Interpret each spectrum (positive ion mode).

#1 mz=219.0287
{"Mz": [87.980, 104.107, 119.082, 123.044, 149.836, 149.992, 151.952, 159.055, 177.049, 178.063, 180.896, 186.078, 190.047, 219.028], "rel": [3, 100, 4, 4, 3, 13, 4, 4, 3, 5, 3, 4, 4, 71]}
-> Likely inorganic or metal-containing ion. This scan alone may not settle the call. tR 16 s.

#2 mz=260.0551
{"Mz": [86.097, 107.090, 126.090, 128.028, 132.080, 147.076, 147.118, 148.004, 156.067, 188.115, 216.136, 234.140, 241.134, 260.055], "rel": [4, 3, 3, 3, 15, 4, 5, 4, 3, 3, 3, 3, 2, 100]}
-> Tentative composition C6H15NO8P+. This scan alone may not settle the call. tR 17 s.

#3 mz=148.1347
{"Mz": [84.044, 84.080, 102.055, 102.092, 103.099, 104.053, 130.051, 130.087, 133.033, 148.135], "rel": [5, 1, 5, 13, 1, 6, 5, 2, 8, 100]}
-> Tentative composition C7H18NO2+. This scan alone may not settle the call. tR 19 s.

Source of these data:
Organism: Mus musculus
Acquired on: maXis
Preparation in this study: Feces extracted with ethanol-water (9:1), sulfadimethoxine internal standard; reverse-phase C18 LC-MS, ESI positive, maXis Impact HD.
Genotype: Cd8a knockout
Health: NASH, HCC, CD8KO
Strain: C57Bl/6
Antibiotics: none
Method: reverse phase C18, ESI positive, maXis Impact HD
Extract: ethanol-water (9:1)
Time: 11 months
Treatment: high-fat diet
Material: feces
Dataset: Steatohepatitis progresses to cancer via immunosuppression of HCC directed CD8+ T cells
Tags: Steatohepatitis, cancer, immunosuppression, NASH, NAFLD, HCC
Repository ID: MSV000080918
